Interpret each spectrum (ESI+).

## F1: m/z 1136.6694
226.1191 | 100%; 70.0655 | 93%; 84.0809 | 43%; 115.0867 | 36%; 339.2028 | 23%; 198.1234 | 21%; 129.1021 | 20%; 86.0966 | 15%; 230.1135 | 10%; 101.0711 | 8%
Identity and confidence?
Small ions: 129.1021 C6H13N2O+, 115.0867 C5H11N2O+, 101.0711 C4H9N2O+, 86.0966 C5H12N+, 84.0809 C5H10N+, 70.0655 C4H8N+. Commonly read as 86.0966 (leucine or isoleucine immonium), 84.0809 (lysine or pipecolate immonium), 70.0655 (proline immonium), though other structures fit. It comes off at 285 s.

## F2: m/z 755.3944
229.1551 | 100% = C11H21N2O3+; 70.0655 | 91% = C4H8N+; 212.1033 | 67% = C9H14N3O3+; 86.0966 | 42% = C5H12N+; 167.0818 | 18% = C8H11N2O2+; 440.2509 | 17%; 184.1083 | 16% = C8H14N3O2+; 195.0766 | 8% = C9H11N2O3+; 183.1496 | 4% = C10H19N2O+; 115.0868 | 4%
Annotation?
C33H55N8O12+; most likely C33H54N8O12 as [M+H]+. No structure assigned. It comes off at 285 s.

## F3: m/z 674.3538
70.0656 | 100% = C4H8N+; 120.0811 | 22% = C8H10N+; 217.1335 | 19% = C13H17N2O+; 183.1492 | 12% = C10H19N2O+; 86.0965 | 10% = C5H12N+; 245.1295 | 9% = C14H17N2O2+; 173.0922 | 8% = C7H13N2O3+; 115.0868 | 6% = C5H11N2O+; 226.1190 | 5% = C10H16N3O3+; 72.0810 | 5% = C4H10N+
Identity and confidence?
[M+H]+ of C32H47N7O9; a weak lead is CC(C)C(NC(=O)C(CO)NC(=O)C(CCC(N)=O)NC(=O)C1CCCN1C(=O)C1CCCN1C(=O)C(N)Cc1ccccc1)C(=O)O or something close to it. Class: Polypeptides. It comes off at 287 s.
Possible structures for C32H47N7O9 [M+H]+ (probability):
- CC(C)C(NC(=O)C(CO)NC(=O)C(CCC(N)=O)NC(=O)C1CCCN1C(=O)C1CCCN1C(=O)C(N)Cc1ccccc1)C(=O)O: 0.68
- not listed: 0.32

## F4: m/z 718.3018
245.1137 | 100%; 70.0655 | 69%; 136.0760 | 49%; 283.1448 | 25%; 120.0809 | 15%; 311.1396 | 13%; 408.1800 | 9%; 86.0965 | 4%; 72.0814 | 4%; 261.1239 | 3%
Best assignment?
Small ions: 136.0760 C8H10NO+, 120.0809 C8H10N+, 70.0655 C4H8N+. Commonly read as 136.0760 (tyrosine immonium), 120.0809 (phenylalanine immonium), 70.0655 (proline immonium), though other structures fit. It comes off at 283 s.

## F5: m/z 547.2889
70.0655 | 100% = C4H8N+; 116.0707 | 24% = C5H10NO2+; 321.1648 | 19%; 229.1551 | 16% = C11H21N2O3+; 72.0811 | 16% = C4H10N+; 320.1601 | 11% = C16H22N3O4+; 86.0966 | 10% = C5H12N+; 155.0816 | 10% = C7H11N2O2+; 71.0688 | 9%; 286.1765 | 8% = C13H24N3O4+
What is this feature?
C26H39N6O7+; most likely C26H38N6O7 as [M+H]+. No structure assigned. This scan alone may not settle the call. It comes off at 283 s.

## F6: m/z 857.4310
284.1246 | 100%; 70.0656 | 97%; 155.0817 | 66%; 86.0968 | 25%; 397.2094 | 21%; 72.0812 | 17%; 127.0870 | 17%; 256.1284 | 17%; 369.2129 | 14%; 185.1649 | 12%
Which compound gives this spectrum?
Small ions: 155.0817 C7H11N2O2+, 127.0870 C6H11N2O+, 86.0968 C5H12N+, 72.0812 C4H10N+, 70.0656 C4H8N+. Commonly read as 86.0968 (leucine or isoleucine immonium), 70.0656 (proline immonium), though other structures fit. It comes off at 286 s.

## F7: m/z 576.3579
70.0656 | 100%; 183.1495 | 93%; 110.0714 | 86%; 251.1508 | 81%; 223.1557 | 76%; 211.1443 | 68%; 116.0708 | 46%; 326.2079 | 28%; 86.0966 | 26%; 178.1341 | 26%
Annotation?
Small ions: 116.0708 C5H10NO2+, 110.0714 C5H8N3+, 86.0966 C5H12N+, 70.0656 C4H8N+. Commonly read as 110.0714 (histidine immonium), 86.0966 (leucine or isoleucine immonium), 70.0656 (proline immonium), though other structures fit. It comes off at 282 s.

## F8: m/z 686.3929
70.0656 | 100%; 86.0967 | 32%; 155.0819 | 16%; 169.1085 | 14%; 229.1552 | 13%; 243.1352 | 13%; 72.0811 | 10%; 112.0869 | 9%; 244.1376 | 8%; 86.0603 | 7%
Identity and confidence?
Small ions: 169.1085 C7H13N4O+, 155.0819 C7H11N2O2+, 112.0869 C5H10N3+, 86.0967 C5H12N+, 86.0603 C4H8NO+, 72.0811 C4H10N+, 70.0656 C4H8N+. Commonly read as 86.0967 (leucine or isoleucine immonium), 70.0656 (proline immonium), though other structures fit. It comes off at 285 s.

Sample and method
Instrument: Q Exactive
Preparation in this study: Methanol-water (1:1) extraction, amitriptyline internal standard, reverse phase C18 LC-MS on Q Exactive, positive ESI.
Sample: extract: methanol-water (1:1); time: 0 h; method: C18 reverse phase, positive ESI, Q Exactive; medium: diluted BHI; treatment: IQ; setting: anaerobic; run type: medium control
Dataset: Bacteroides thetaiotaomicron
